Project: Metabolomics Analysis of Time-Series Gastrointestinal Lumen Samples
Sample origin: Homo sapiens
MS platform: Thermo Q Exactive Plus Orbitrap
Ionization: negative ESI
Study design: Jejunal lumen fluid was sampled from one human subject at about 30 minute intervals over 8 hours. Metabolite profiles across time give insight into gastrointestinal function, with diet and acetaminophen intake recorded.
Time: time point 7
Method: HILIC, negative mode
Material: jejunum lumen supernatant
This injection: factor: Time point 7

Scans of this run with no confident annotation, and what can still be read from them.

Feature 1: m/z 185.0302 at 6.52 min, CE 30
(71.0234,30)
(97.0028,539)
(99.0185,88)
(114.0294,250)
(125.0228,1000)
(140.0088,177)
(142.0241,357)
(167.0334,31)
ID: Ion C5H5N4O4-, likely [M-H]- of C5H6N4O4; structure open. Estimated probability 0.72. The spectrum may be mixed.
Ranked candidates for C5H6N4O4 [M-H]-: NC(=O)C(=O)NC1NC(=O)NC1=O (in silico) 0.09; 5-hydroxy-3,4,7,9-tetrahydropurine-2,6,8-trione, O=C1NC(=O)C2(O)NC(=O)NC2N1 0.05; O=C1NC(=O)C2(N1)NC(=O)NC2O (in silico) 0.03; none of these 0.83
Peaks: 97.0028: C3HN2O2-; 99.0185: C3H3N2O2-; 114.0294: C3H4N3O2-; 140.0088: C4H2N3O3-; 142.0241: C4H4N3O3-

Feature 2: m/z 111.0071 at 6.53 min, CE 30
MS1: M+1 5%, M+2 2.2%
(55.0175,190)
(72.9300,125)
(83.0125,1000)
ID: Ion C5H3O3-, likely [M-H]- of C5H4O3; structure open. Estimated probability 0.77.
Ranked candidates for C5H4O3 [M-H]-: 3-hydroxy-2H-pyran-2-one, O=c1occcc1O 0.33; 3-Hydroxy-4H-pyran-4-one, O=c1ccocc1O 0.04; none of these 0.63
Peaks: 55.0175: C3H3O-; 83.0125: C4H3O2-

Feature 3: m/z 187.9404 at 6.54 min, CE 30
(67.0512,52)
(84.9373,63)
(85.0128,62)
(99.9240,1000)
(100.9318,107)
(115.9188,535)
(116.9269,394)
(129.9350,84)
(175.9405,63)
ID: Likely inorganic or metal-containing ion. Estimated probability 0.80.

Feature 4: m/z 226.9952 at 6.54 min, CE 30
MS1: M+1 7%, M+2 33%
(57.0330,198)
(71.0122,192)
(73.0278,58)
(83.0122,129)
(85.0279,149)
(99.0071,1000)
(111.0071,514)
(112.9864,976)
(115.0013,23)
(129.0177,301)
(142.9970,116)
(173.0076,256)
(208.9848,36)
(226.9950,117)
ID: Ion C6H8ClO7-, likely [M-H]- of C6H9ClO7; structure open. Estimated probability 0.81.
Ranked candidates: O=C1OC(C(O)CO)C2(O)OC12O as [M+Cl]- 0.08; 5-[(1S)-1,2-dihydroxyethyl]-4-hydroperoxyoxolane-2,3-dione, O=C1OC(C(O)CO)C(OO)C1=O as [M+Cl]- 0.07; 5-[(1S)-1,2-dihydroxyethyl]-3,3-dihydroxyoxolane-2,4-dione, O=C1OC(C(O)CO)C(=O)C1(O)O as [M+Cl]- 0.06; O=C(O)C(O)C(O)C(Cl)C(O)C(=O)O as [M-H]- (in silico) 0.04; none of these 0.75
Peaks: 57.0330: C3H5O-; 71.0122: C3H3O2-; 73.0278: C3H5O2-; 83.0122: C4H3O2-; 85.0279: C4H5O2-; 99.0071: C4H3O3-; 111.0071: C5H3O3-; 112.9864: C4HO4-; 129.0177: C5H5O4-; 142.9970: C5H3O5-; 173.0076: C6H5O6-; 226.9950: C6H8ClO7- precursor

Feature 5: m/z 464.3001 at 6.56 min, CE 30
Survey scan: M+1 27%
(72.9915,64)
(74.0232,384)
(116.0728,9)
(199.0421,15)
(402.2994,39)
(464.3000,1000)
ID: [M-H]- of C26H43NO6; best candidate, uncertain: glycocholic acid, CC(CCC(=O)NCC(=O)O)C1CCC2C3C(O)CC4CC(O)CCC4(C)C3CC(O)C12C. Estimated probability 0.60.
Ranked candidates for C26H43NO6 [M-H]-: glycocholic acid, CC(CCC(=O)NCC(=O)O)C1CCC2C3C(O)CC4CC(O)CCC4(C)C3CC(O)C12C 0.60; glycohyocholic acid, CC(CCC(=O)NCC(=O)O)C1CCC2C3C(O)C(O)C4CC(O)CCC4(C)C3CCC12C 0.04; none of these 0.36
Peaks: 72.9915: C2HO3-; 74.0232: C2H4NO2-; 402.2994: C25H40NO3-; 464.3000: C26H42NO6- precursor

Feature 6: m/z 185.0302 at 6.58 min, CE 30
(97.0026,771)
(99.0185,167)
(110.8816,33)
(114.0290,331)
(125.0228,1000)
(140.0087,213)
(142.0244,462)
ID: Ion C5H5N4O4-, likely [M-H]- of C5H6N4O4; structure open. Estimated probability 0.72. The spectrum may be mixed.
Ranked candidates for C5H6N4O4 [M-H]-: NC(=O)C(=O)NC1NC(=O)NC1=O (in silico) 0.09; 5-hydroxy-3,4,7,9-tetrahydropurine-2,6,8-trione, O=C1NC(=O)C2(O)NC(=O)NC2N1 0.05; O=C1NC(=O)C2(N1)NC(=O)NC2O (in silico) 0.03; none of these 0.83
Peaks: 97.0026: C3HN2O2-; 99.0185: C3H3N2O2-; 114.0290: C3H4N3O2-; 140.0087: C4H2N3O3-; 142.0244: C4H4N3O3-

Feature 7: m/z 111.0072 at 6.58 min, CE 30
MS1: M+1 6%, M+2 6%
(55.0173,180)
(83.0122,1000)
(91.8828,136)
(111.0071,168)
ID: Ion C5H3O3-, likely [M-H]- of C5H4O3; structure open. Estimated probability 0.77.
Ranked candidates for C5H4O3 [M-H]-: 3-hydroxy-2H-pyran-2-one, O=c1occcc1O 0.33; none of these 0.67
Peaks: 55.0173: C3H3O-; 83.0122: C4H3O2-; 111.0071: C5H3O3- precursor

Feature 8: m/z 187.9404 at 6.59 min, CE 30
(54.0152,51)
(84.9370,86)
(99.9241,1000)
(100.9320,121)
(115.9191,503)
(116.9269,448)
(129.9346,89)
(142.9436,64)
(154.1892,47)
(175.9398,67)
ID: Likely inorganic or metal-containing ion. Estimated probability 0.80.

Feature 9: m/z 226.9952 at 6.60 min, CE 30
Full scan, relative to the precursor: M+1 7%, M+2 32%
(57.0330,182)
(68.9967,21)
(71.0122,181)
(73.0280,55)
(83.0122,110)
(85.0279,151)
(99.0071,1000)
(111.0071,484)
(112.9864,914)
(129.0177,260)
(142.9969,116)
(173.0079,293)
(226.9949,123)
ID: Ion C6H8ClO7-, likely [M-H]- of C6H9ClO7; structure open. Estimated probability 0.81.
Ranked candidates: O=C1OC(C(O)CO)C2(O)OC12O as [M+Cl]- 0.08; 5-[(1S)-1,2-dihydroxyethyl]-4-hydroperoxyoxolane-2,3-dione, O=C1OC(C(O)CO)C(OO)C1=O as [M+Cl]- 0.07; 5-[(1S)-1,2-dihydroxyethyl]-3,3-dihydroxyoxolane-2,4-dione, O=C1OC(C(O)CO)C(=O)C1(O)O as [M+Cl]- 0.06; O=C(O)C(O)C(O)C(Cl)C(O)C(=O)O as [M-H]- (in silico) 0.04; none of these 0.75
Peaks: 57.0330: C3H5O-; 71.0122: C3H3O2-; 73.0280: C3H5O2-; 83.0122: C4H3O2-; 85.0279: C4H5O2-; 99.0071: C4H3O3-; 111.0071: C5H3O3-; 112.9864: C4HO4-; 129.0177: C5H5O4-; 142.9969: C5H3O5-; 173.0079: C6H5O6-; 226.9949: C6H8ClO7- precursor

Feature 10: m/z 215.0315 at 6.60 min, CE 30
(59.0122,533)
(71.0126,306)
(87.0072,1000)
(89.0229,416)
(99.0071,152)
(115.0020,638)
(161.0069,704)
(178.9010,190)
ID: Ranked ion formulas (unconfirmed): C5H12O7P- (92% of fragment height); C7H7N2O6- (92% of fragment height). Top candidate: [M-H]- of C5H13O7P. If C5H12O7P-: assigned ions: 115.0020 C4H3O4-, 99.0071 C4H3O3-, 89.0229 C3H5O3-, 87.0072 C3H3O3-, 71.0126 C3H3O2-, 59.0122 C2H3O2-. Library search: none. The spectrum may be mixed.

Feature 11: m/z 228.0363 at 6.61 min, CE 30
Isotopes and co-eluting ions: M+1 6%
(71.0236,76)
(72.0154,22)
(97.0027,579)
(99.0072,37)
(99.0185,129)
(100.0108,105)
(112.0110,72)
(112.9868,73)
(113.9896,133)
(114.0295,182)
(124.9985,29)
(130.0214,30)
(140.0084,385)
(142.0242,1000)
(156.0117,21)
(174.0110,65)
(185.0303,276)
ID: Ion formula probably C6H6N5O5-. Estimated probability 0.71.
Peaks: 71.0236: C2H3N2O-; 97.0027: C3HN2O2-; 99.0185: C3H3N2O2-; 114.0295: C3H4N3O2-; 140.0084: C4H2N3O3-; 142.0242: C4H4N3O3-; 185.0303: C5H5N4O4-

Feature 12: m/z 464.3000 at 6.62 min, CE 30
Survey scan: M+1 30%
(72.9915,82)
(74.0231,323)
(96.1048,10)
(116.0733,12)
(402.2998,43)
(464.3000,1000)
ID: [M-H]- of C26H43NO6; best candidate, uncertain: glycocholic acid, CC(CCC(=O)NCC(=O)O)C1CCC2C3C(O)CC4CC(O)CCC4(C)C3CC(O)C12C. Estimated probability 0.60.
Ranked candidates for C26H43NO6 [M-H]-: glycocholic acid, CC(CCC(=O)NCC(=O)O)C1CCC2C3C(O)CC4CC(O)CCC4(C)C3CC(O)C12C 0.60; glycohyocholic acid, CC(CCC(=O)NCC(=O)O)C1CCC2C3C(O)C(O)C4CC(O)CCC4(C)C3CCC12C 0.04; none of these 0.36
Peaks: 72.9915: C2HO3-; 74.0231: C2H4NO2-; 402.2998: C25H40NO3-; 464.3000: C26H42NO6- precursor

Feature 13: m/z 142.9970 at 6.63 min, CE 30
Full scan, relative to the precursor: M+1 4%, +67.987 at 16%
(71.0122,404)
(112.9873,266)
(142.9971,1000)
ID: Ion formula probably C5H3O5-. Estimated probability 0.76.
Peaks: 71.0122: C3H3O2-; 112.9873: C4HO4-; 142.9971: C5H3O5- precursor

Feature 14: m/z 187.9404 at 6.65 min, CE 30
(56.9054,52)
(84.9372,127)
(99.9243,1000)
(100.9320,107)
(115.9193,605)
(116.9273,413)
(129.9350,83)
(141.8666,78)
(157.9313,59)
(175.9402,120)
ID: Likely inorganic or metal-containing ion. Estimated probability 0.80.

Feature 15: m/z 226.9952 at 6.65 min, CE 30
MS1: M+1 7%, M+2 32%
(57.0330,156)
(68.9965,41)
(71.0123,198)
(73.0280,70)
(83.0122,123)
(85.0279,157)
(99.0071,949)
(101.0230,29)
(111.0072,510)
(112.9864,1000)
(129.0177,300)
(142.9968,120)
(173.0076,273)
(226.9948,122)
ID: Ion C6H8ClO7-, likely [M-H]- of C6H9ClO7; structure open. Estimated probability 0.81.
Ranked candidates: O=C1OC(C(O)CO)C2(O)OC12O as [M+Cl]- 0.08; 5-[(1S)-1,2-dihydroxyethyl]-4-hydroperoxyoxolane-2,3-dione, O=C1OC(C(O)CO)C(OO)C1=O as [M+Cl]- 0.07; 5-[(1S)-1,2-dihydroxyethyl]-3,3-dihydroxyoxolane-2,4-dione, O=C1OC(C(O)CO)C(=O)C1(O)O as [M+Cl]- 0.06; O=C(O)C(O)C(O)C(Cl)C(O)C(=O)O as [M-H]- (in silico) 0.04; none of these 0.75
Peaks: 57.0330: C3H5O-; 68.9965: C3HO2-; 71.0123: C3H3O2-; 73.0280: C3H5O2-; 83.0122: C4H3O2-; 85.0279: C4H5O2-; 99.0071: C4H3O3-; 111.0072: C5H3O3-; 112.9864: C4HO4-; 129.0177: C5H5O4-; 142.9968: C5H3O5-; 173.0076: C6H5O6-; 226.9948: C6H8ClO7- precursor

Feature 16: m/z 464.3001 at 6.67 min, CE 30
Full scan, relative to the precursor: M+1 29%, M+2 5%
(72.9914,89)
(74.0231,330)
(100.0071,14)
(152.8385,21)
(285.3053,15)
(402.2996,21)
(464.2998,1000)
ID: [M-H]- of C26H43NO6; best candidate, uncertain: glycocholic acid, CC(CCC(=O)NCC(=O)O)C1CCC2C3C(O)CC4CC(O)CCC4(C)C3CC(O)C12C. Class: Steroids and steroid derivatives. Estimated probability 0.60.
Ranked candidates for C26H43NO6 [M-H]-: glycocholic acid, CC(CCC(=O)NCC(=O)O)C1CCC2C3C(O)CC4CC(O)CCC4(C)C3CC(O)C12C 0.60; glycohyocholic acid, CC(CCC(=O)NCC(=O)O)C1CCC2C3C(O)C(O)C4CC(O)CCC4(C)C3CCC12C 0.04; none of these 0.36
Peaks: 72.9914: C2HO3-; 74.0231: C2H4NO2-; 402.2996: C25H40NO3-; 464.2998: C26H42NO6- precursor
